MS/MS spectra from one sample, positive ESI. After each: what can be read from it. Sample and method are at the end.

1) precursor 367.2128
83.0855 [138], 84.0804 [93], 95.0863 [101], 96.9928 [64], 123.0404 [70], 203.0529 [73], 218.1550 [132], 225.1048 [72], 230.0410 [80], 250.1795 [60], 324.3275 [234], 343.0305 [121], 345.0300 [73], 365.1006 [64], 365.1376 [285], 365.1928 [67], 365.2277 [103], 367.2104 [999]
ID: Low-mass fragments fit 84.0804 C5H10N+, 83.0855 C6H11+. Commonly read as 84.0804 (lysine or pipecolate immonium), though other structures fit. Retention 2454 s.

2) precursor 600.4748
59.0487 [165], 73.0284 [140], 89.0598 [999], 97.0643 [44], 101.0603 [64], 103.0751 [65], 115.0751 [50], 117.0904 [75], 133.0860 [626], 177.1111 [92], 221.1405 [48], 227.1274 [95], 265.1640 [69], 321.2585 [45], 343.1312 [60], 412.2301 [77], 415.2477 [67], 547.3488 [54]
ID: [M+NH4]+ of C30H62O10; probably Polidocanol, CCCCCCCCCCCCOCCOCCOCCOCCOCCOCCOCCOCCOCCO or a near isomer. Retention 2455 s.
Ranked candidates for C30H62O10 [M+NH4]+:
- Polidocanol, CCCCCCCCCCCCOCCOCCOCCOCCOCCOCCOCCOCCOCCO: 0.78
- none of these: 0.22
Peak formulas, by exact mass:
- 59.0487 = C3H7O+
- 73.0284 = C3H5O2+
- 89.0598 = C4H9O2+
- 97.0643 = C6H9O+
- 101.0603 = C5H9O2+
- 103.0751 = C5H11O2+
- 115.0751 = C6H11O2+
- 117.0904 = C6H13O2+
- 133.0860 = C6H13O3+
- 227.1274 = C12H19O4+
- 265.1640 = C12H25O6+
- 321.2585 = C24H33+

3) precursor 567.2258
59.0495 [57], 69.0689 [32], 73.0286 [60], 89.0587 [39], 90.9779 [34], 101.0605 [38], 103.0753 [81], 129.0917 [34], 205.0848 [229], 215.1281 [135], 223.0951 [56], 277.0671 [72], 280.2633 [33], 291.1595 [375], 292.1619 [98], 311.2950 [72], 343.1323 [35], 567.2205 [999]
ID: Ion formula probably C29H36NaO10+. Retention 2454 s.
Peak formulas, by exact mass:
- 59.0495 = C3H7O+
- 73.0286 = C3H5O2+
- 101.0605 = C5H9O2+
- 103.0753 = C5H11O2+
- 129.0917 = C7H13O2+
- 215.1281 = C11H19O4+
- 223.0951 = C10H16NaO4+
- 291.1595 = C17H23O4+
- 567.2205 = precursor

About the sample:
Mass spectrometer: maXis
Preparation in this study: Cultures grown in DMBgly, KsB, MM9 or R4 media; extracts analysed by LC-MS/MS on a maXis qTOF.
Medium: MM9
Run type: medium control
Data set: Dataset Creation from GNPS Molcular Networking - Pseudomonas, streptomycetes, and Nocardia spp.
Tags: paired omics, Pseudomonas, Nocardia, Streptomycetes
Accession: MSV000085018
